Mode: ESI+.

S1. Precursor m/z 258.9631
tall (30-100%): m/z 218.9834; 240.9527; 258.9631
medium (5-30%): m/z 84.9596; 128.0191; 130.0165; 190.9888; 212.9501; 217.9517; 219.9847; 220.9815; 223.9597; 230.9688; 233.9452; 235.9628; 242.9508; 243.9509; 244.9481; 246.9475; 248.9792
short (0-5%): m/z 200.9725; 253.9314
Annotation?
Reads as inorganic or metal-containing ion. (p = 0.65). Retention 0.6 min.

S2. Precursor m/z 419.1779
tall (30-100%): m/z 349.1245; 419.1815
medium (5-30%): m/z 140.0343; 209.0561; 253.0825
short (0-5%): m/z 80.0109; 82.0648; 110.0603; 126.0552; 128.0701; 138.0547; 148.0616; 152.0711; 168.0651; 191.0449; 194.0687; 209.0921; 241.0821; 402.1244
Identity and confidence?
Low-mass fragments fit 168.0651 C8H10NO3+, 148.0616 C6H6N5+, 140.0343 C6H6NO3+, 138.0547 C7H8NO2+, 128.0701 C6H10NO2+, 126.0552 C6H8NO2+, 110.0603 C6H8NO+, 82.0648 C5H8N+. Formula: undetermined. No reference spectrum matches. Retention 1.0 min.

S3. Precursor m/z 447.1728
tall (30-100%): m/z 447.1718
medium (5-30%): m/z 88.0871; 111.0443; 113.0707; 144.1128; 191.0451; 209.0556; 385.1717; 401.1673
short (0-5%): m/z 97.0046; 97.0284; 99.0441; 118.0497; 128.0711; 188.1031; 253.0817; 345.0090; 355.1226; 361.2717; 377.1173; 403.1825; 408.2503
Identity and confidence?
Precursor loses CO2 to 403.1825, CH2O2 to 401.1673. Low-mass fragments fit 144.1128 C6H14N3O+, 118.0497 C4H8NO3+, 113.0707 C5H9N2O+, 111.0443 C6H7O2+, 99.0441 C5H7O2+, 97.0284 C5H5O2+, 88.0871 C3H10N3+. Candidate ion formulas, none certain: C17H27N4O10+ 0.27. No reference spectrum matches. Retention 1.0 min.

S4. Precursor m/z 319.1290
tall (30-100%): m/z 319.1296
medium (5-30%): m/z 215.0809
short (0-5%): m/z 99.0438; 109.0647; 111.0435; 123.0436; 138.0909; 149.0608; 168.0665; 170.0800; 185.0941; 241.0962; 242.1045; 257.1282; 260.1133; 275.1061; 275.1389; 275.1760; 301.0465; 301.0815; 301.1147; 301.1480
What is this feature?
Tentative composition C16H19N2O5+. The call may need more than this one scan. (p = 0.64). Retention 1.1 min.
Fragment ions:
- m/z 99.0438 C5H7O2+
- m/z 109.0647 C7H9O+
- m/z 111.0435 C6H7O2+
- m/z 123.0436 C7H7O2+
- m/z 138.0909 C8H12NO+
- m/z 215.0809 C12H11N2O2+
- m/z 241.0962 C14H13N2O2+ loss of C2H6O3
- m/z 242.1045 C14H14N2O2+•
- m/z 257.1282 C15H17N2O2+ loss of CH2O3
- m/z 275.1389 C15H19N2O3+ loss of CO2
- m/z 319.1296 precursor

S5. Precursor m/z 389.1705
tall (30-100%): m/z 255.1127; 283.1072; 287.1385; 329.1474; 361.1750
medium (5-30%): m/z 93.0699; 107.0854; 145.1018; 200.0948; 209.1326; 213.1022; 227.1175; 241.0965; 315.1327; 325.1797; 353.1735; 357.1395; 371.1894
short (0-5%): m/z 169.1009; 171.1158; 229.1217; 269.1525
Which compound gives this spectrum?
Ion C20H25N2O6+, likely [M+H]+ of C20H24N2O6; structure open. (p = 0.89). Retention 7.7 min.
Fragment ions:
- m/z 93.0699 C7H9+
- m/z 107.0854 C8H11+
- m/z 145.1018 C11H13+
- m/z 169.1009 C13H13+
- m/z 171.1158 C13H15+
- m/z 209.1326 C16H17+
- m/z 213.1022 C13H13N2O+
- m/z 227.1175 C14H15N2O+
- m/z 229.1217 C15H17O2+
- m/z 241.0965 C14H13N2O2+
- m/z 255.1127 C15H15N2O2+
- m/z 283.1072 C16H15N2O3+
- m/z 287.1385 C16H19N2O3+
- m/z 361.1750 C19H25N2O5+ loss of CO

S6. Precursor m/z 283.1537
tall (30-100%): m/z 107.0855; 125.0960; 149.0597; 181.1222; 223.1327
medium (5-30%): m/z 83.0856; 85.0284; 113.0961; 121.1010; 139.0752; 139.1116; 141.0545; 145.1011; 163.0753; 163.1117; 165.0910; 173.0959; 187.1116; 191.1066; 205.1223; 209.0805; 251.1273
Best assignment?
Ion C15H23O5+, likely [M+H]+ of C15H22O5; structure open. (p = 0.88). Retention 7.9 min.
Fragment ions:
- m/z 83.0856 C6H11+
- m/z 85.0284 C4H5O2+
- m/z 107.0855 C8H11+
- m/z 113.0961 C7H13O+
- m/z 121.1010 C9H13+
- m/z 125.0960 C8H13O+
- m/z 139.0752 C8H11O2+
- m/z 139.1116 C9H15O+
- m/z 141.0545 C7H9O3+
- m/z 145.1011 C11H13+
- m/z 149.0597 C9H9O2+
- m/z 163.0753 C10H11O2+
- m/z 163.1117 C11H15O+
- m/z 165.0910 C10H13O2+
- m/z 173.0959 C12H13O+
- m/z 181.1222 C11H17O2+
- m/z 187.1116 C13H15O+ loss of C2H8O4
- m/z 191.1066 C12H15O2+ loss of C3H8O3
- m/z 205.1223 C13H17O2+ loss of C2H6O3
- m/z 209.0805 C11H13O4+ loss of C4H10O
- m/z 223.1327 C13H19O3+ loss of C2H4O2
- m/z 251.1273 C14H19O4+ loss of CH4O

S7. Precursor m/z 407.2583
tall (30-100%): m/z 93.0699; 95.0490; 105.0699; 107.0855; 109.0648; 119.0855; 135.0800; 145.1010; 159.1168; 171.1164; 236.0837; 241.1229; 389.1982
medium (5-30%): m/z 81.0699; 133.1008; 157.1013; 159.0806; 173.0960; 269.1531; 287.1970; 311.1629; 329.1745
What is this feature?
Candidate ion formulas, none certain: C27H35O3+ 0.84. Assuming C27H35O3+: fragment formulas: 269.1531 C18H21O2+, 241.1229 C16H17O2+, 173.0960 C12H13O+, 171.1164 C13H15+, 159.1168 C12H15+, 159.0806 C11H11O+, 157.1013 C12H13+, 145.1010 C11H13+, 135.0800 C9H11O+, 133.1008 C10H13+, 119.0855 C9H11+, 109.0648 C7H9O+, 107.0855 C8H11+, 105.0699 C8H9+, 95.0490 C6H7O+, 93.0699 C7H9+, 81.0699 C6H9+. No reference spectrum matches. Retention 8.2 min.

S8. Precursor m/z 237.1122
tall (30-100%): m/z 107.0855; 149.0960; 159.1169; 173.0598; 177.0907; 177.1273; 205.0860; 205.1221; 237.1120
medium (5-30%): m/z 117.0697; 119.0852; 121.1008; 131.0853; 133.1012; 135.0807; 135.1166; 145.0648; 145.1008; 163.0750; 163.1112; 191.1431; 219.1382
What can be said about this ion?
Ion formula C13H17O4+; adduct and structure open. (p = 1.00). Retention 8.8 min.
Fragment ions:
- m/z 107.0855 C8H11+
- m/z 117.0697 C9H9+
- m/z 119.0852 C9H11+
- m/z 121.1008 C9H13+
- m/z 131.0853 C10H11+
- m/z 133.1012 C10H13+
- m/z 135.0807 C9H11O+
- m/z 135.1166 C10H15+
- m/z 145.0648 C10H9O+ loss of C3H8O3
- m/z 145.1008 C11H13+ loss of C2H4O4
- m/z 149.0960 C10H13O+ loss of C3H4O3
- m/z 159.1169 C12H15+ loss of CH2O4
- m/z 163.0750 C10H11O2+ loss of C3H6O2
- m/z 163.1112 C11H15O+ loss of C2H2O3
- m/z 173.0598 C11H9O2+ loss of C2H8O2
- m/z 177.0907 C11H13O2+ loss of C2H4O2
- m/z 205.0860 C12H13O3+ loss of CH4O
- m/z 237.1120 precursor

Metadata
Source given for the study: environmental samples
Instrument: Q Exactive
Sample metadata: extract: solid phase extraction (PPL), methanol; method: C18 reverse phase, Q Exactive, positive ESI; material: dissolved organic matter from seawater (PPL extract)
Title: Lab ETNP 2017 and 2018
